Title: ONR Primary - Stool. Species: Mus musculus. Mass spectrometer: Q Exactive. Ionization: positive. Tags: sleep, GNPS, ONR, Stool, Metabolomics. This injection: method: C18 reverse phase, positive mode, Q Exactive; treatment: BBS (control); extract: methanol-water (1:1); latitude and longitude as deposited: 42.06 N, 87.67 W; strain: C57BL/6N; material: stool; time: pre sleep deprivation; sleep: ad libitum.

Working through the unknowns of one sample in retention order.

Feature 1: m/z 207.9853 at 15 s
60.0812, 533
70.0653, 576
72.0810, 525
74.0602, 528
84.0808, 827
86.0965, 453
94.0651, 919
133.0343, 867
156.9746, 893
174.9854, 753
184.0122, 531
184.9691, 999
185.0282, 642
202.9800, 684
No confident match or formula.

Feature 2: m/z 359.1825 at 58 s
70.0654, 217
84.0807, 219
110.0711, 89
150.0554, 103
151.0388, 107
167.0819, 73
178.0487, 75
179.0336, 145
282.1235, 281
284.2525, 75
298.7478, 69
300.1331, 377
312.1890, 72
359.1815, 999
By mass alone: 110.0711 C5H8N3+, 84.0807 C5H10N+, 70.0654 C4H8N+.

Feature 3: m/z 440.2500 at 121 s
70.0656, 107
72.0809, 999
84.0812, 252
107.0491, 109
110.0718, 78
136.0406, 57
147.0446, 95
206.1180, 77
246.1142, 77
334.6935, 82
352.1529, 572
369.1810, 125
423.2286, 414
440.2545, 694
By mass alone: 107.0491 C7H7O+, 84.0812 C5H10N+, 72.0809 C4H10N+, 70.0656 C4H8N+.

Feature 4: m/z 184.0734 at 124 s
60.0812, 103 <C3H10N+>
66.9087, 16
70.0655, 31 <C4H8N+>
84.0809, 24 <C5H10N+>
84.9597, 46
86.0964, 583 <C5H12N+>
124.9995, 378 <C2H6O4P+>
184.0730, 999 <C5H15NO4P+ precursor>
Composition C5H15NO4P+; not identified further. Estimated probability 1.00.
Possible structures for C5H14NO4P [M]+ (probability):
  Phosphocholine, C[N+](C)(C)CCOP(=O)([O-])O (47%)
  something else (53%)

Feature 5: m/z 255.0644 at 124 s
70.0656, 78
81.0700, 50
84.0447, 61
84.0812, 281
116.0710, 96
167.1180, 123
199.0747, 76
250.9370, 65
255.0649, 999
By mass alone: 116.0710 C5H10NO2+, 84.0812 C5H10N+, 84.0447 C4H6NO+, 81.0700 C6H9+, 70.0656 C4H8N+.

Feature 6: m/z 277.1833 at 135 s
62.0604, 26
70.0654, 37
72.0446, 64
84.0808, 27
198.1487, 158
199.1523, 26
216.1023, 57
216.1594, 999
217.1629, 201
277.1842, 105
Ion C13H26NO5+, likely [M+H]+ of C13H25NO5; structure open. What was isolated is the M+1 isotope of that ion. Estimated probability 0.89.

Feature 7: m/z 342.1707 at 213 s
84.0809, 385 <C5H10N+>
86.0965, 203 <C5H12N+>
95.0854, 186 <C7H11+>
107.0852, 183 <C8H11+>
109.1010, 109 <C8H13+>
130.0864, 177 <C6H12NO2+>
156.0797, 109 <C11H10N+>
168.0806, 292 <C12H10N+>
182.0812, 107 <C9H12NO3+>
260.0193, 217
296.1643, 236 <C19H22NO2+>
298.1780, 115
324.1576, 999
342.1701, 909 <C20H24NO4+ precursor>
Composition C20H24NO4+; not identified further. Estimated probability 0.99.

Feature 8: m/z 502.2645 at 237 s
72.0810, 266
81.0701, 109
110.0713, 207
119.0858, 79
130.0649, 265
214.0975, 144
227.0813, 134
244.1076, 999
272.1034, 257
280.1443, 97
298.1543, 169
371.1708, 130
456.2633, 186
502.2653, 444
By mass alone: 130.0649 C9H8N+, 119.0858 C9H11+, 110.0713 C5H8N3+, 81.0701 C6H9+, 72.0810 C4H10N+. Formula candidates: C25H36N5O6+ (score 0.09, explains 94%).

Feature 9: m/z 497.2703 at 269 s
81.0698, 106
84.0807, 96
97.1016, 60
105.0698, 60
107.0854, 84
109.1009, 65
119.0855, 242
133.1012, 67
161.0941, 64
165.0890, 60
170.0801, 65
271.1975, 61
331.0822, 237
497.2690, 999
By mass alone: 133.1012 C10H13+, 119.0855 C9H11+, 109.1009 C8H13+, 107.0854 C8H11+, 105.0698 C8H9+, 97.1016 C7H13+, 84.0807 C5H10N+, 81.0698 C6H9+.

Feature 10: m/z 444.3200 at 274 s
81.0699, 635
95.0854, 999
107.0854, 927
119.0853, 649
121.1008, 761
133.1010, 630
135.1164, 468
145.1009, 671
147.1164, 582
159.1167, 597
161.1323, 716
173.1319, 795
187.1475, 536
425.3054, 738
Formula candidates: C26H42N3O3+ (score 0.72, explains 94%). Top candidate: [M+H]+ of C26H41N3O3. Under C26H42N3O3+: main product ions: 187.1475 C14H19+, 173.1319 C13H17+, 161.1323 C12H17+, 159.1167 C12H15+, 147.1164 C11H15+, 145.1009 C11H13+, 135.1164 C10H15+, 133.1010 C10H13+, 121.1008 C9H13+, 119.0853 C9H11+, 107.0854 C8H11+, 95.0854 C7H11+, 81.0699 C6H9+.

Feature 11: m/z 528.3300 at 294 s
67.0546, 45 <C5H7+>
81.0699, 73 <C6H9+>
83.0856, 57 <C6H11+>
93.0701, 53 <C7H9+>
95.0855, 90 <C7H11+>
97.1011, 50 <C7H13+>
99.0797, 46 <C6H11O+>
107.0855, 46 <C8H11+>
109.1007, 48 <C8H13+>
119.0855, 46 <C9H11+>
126.9751, 44
187.1478, 48 <C14H19+>
450.3849, 50
528.3343, 999 <C31H46NO6+ precursor>
Ion formula probably C31H46NO6+. This ion alone may not settle the call. Estimated probability 0.59.

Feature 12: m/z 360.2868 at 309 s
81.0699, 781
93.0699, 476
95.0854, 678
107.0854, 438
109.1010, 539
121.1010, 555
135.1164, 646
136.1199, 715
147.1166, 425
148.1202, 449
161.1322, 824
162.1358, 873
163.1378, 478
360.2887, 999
By mass alone: 147.1166 C11H15+, 135.1164 C10H15+, 121.1010 C9H13+, 109.1010 C8H13+, 107.0854 C8H11+, 95.0854 C7H11+, 93.0699 C7H9+, 81.0699 C6H9+.

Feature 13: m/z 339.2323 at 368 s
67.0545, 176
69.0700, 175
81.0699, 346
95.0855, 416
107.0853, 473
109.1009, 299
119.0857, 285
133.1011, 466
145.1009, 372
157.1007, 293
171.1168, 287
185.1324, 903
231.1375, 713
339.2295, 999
Formula candidates: C23H31O2+ (score 0.74, explains 100%). Under C23H31O2+: assigned ions: 231.1375 C15H19O2+, 185.1324 C14H17+, 171.1168 C13H15+, 157.1007 C12H13+, 145.1009 C11H13+, 133.1011 C10H13+, 119.0857 C9H11+, 109.1009 C8H13+, 107.0853 C8H11+, 95.0855 C7H11+, 81.0699 C6H9+, 69.0700 C5H9+, 67.0545 C5H7+. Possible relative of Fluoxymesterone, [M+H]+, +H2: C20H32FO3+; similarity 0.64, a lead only.

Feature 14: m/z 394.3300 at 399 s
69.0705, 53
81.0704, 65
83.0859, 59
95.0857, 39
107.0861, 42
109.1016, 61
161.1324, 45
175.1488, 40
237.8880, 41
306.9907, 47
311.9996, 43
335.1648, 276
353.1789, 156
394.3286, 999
By mass alone: 161.1324 C12H17+, 109.1016 C8H13+, 95.0857 C7H11+, 83.0859 C6H11+, 81.0704 C6H9+.

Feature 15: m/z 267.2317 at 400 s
59.0711, 64
67.0546, 66 <C5H7+>
69.0701, 97 <C5H9+>
81.0699, 169 <C6H9+>
95.0854, 277 <C7H11+>
102.0084, 66
109.1009, 106 <C8H13+>
121.1016, 69 <C9H13+>
123.1172, 71 <C9H15+>
133.1008, 105 <C10H13+>
190.9244, 76
209.9095, 78
255.1467, 73
267.2317, 999 <C17H31O2+ precursor>
Ion C17H31O2+, likely [M+H]+ of C17H30O2; structure open. Estimated probability 0.84.
Possible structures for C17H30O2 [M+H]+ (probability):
  Hydroprene, CCOC(=O)C=C(C)C=CCC(C)CCCC(C)C (32%)
  [(4E)-5,9-dimethyldeca-4,8-dienyl] 3-methylbutanoate, CC(C)=CCCC(C)=CCCCOC(=O)CC(C)C (6%)
  something else (62%)

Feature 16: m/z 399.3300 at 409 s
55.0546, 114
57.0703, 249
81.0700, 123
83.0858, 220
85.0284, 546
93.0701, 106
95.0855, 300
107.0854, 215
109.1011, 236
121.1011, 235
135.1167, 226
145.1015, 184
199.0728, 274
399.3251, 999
By mass alone: 145.1015 C11H13+, 135.1167 C10H15+, 121.1011 C9H13+, 109.1011 C8H13+, 107.0854 C8H11+, 95.0855 C7H11+, 93.0701 C7H9+, 85.0284 C4H5O2+, 83.0858 C6H11+, 81.0700 C6H9+, 57.0703 C4H9+, 55.0546 C4H7+.
